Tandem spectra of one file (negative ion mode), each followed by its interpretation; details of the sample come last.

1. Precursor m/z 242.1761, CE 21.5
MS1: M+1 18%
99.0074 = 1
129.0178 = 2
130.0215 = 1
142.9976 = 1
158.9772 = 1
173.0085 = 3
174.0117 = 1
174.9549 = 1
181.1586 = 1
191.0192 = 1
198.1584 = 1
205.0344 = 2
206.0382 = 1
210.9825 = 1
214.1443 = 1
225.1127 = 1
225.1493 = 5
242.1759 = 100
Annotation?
Ion formula probably C13H24NO3-. This scan alone may not settle the call. It comes off at 60 s.

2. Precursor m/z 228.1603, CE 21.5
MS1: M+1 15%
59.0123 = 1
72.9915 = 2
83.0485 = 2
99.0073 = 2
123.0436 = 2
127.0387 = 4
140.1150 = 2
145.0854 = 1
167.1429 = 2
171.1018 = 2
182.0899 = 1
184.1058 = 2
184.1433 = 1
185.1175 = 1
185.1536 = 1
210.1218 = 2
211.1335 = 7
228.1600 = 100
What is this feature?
Losses from the precursor: NH3 to 211.1335, HNCO to 185.1536. It comes off at 60 s.

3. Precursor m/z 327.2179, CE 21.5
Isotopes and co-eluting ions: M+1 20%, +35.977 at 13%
59.0123 = 1
75.0073 = 1
137.0962 = 2 (C9H13O- (C9H18O4 lost))
155.1060 = 2
171.1018 = 13 (C9H15O3- (C9H16O2 lost))
201.1124 = 3 (C10H17O4- (C8H14O lost))
209.1179 = 2 (C12H17O3- (C6H14O2 lost))
213.1131 = 1 (C11H17O4- (C7H14O lost))
265.1819 = 1
269.1762 = 1 (C15H25O4- (C3H6O lost))
281.1388 = 1
283.1554 = 1 (C15H23O5- (C3H8 lost))
291.1960 = 1 (C18H27O3- (2 H2O lost))
309.1722 = 1
309.2063 = 5 (C18H29O4- (H2O lost))
310.1095 = 3
312.0651 = 1
327.2176 = 100 (C18H31O5- (precursor))
Which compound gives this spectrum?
A weak lead: FA 18:2;O3, C18H32O5, [M-H]-. It comes off at 61 s.

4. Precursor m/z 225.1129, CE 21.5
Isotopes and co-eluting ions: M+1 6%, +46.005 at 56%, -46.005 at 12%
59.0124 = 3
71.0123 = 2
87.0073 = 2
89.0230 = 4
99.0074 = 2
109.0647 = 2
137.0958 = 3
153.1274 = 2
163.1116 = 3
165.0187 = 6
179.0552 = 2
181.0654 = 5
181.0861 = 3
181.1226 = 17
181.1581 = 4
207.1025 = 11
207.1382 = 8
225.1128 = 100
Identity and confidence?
Ion formula probably C12H17O4-. It comes off at 61 s.

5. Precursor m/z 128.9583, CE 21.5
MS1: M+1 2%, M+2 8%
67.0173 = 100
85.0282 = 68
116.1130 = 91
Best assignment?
Reads as inorganic or metal-containing ion. This scan alone may not settle the call. It comes off at 61 s.

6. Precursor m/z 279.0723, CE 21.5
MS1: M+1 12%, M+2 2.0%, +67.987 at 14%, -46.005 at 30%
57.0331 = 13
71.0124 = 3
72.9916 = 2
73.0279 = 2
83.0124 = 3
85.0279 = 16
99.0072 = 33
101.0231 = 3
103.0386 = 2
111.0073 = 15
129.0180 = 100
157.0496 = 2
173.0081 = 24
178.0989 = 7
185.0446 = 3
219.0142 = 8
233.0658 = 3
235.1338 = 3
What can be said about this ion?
Ion formula C10H15O9-; adduct and structure open. It comes off at 61 s.

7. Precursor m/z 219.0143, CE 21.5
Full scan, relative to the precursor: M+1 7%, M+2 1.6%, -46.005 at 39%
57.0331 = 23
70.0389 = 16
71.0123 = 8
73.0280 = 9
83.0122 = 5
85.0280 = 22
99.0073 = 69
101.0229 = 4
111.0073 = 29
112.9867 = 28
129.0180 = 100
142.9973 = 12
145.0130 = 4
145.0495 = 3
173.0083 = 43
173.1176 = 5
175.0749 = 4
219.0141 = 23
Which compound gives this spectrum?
Ion formula probably C7H7O8-. It comes off at 61 s.

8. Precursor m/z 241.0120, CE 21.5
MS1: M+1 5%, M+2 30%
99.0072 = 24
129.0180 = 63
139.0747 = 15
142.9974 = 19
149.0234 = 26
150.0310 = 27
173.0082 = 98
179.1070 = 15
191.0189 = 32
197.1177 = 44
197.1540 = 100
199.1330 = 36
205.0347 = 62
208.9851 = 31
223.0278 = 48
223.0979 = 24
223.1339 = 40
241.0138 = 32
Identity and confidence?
Ion formula probably C7H10ClO7-. This ion alone may not settle the call. It comes off at 62 s.

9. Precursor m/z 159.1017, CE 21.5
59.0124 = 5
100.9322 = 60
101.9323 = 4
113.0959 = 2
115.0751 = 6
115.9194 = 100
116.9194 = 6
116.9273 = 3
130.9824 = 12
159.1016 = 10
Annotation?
Reads as inorganic or metal-containing ion. The spectrum may be mixed. It comes off at 62 s.

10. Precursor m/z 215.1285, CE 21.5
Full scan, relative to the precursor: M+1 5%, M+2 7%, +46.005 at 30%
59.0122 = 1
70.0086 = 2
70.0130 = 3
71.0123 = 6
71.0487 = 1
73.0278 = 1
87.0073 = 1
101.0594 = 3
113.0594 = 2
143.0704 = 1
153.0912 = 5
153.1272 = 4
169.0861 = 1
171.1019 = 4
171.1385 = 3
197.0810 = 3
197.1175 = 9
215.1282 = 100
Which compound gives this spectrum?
Ion formula probably C11H19O4-. It comes off at 62 s.

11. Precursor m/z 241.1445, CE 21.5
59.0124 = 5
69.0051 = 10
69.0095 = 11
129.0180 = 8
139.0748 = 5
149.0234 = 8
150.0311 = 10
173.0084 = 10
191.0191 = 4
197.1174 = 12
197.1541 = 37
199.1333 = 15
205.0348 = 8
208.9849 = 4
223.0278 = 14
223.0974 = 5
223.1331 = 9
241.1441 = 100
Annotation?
Ion formula probably C13H21O4-. The spectrum may be mixed. It comes off at 62 s.

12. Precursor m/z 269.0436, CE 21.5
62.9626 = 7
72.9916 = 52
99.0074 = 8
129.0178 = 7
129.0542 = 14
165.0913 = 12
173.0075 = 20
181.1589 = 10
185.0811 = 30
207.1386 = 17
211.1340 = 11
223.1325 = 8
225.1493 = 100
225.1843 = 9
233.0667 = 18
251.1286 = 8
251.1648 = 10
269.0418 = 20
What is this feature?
Ion formula probably C9H14ClO7-. The spectrum may be mixed. It comes off at 63 s.

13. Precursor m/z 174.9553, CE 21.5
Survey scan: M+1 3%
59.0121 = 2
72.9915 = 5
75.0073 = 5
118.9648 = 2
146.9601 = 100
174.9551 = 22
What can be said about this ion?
Reads as inorganic or metal-containing ion. This scan alone may not settle the call. It comes off at 63 s.

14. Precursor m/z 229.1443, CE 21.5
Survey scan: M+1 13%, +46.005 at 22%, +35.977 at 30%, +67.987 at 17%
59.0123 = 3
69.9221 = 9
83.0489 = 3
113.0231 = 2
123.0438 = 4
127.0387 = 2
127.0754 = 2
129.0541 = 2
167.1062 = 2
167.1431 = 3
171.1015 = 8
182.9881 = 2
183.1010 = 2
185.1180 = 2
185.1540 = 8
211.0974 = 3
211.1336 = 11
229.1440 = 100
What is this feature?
Ion formula probably C12H21O4-. It comes off at 64 s.

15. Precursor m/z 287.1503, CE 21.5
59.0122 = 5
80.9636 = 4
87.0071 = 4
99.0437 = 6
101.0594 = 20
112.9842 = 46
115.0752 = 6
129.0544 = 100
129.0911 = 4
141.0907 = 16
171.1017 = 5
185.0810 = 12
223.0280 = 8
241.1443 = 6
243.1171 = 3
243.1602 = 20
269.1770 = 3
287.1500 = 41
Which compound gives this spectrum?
Ion formula C14H23O6-; adduct and structure open. This ion alone may not settle the call. The spectrum may be mixed. It comes off at 64 s.

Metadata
Organism: Solanum lycopersicum
Acquired on: Thermo Q Exactive Plus Orbitrap
Strain: Moneymaker
Material: roots
Treatment: control (no waterlogging)
Extract: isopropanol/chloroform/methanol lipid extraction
Method: C30 reversed phase, negative mode
Sample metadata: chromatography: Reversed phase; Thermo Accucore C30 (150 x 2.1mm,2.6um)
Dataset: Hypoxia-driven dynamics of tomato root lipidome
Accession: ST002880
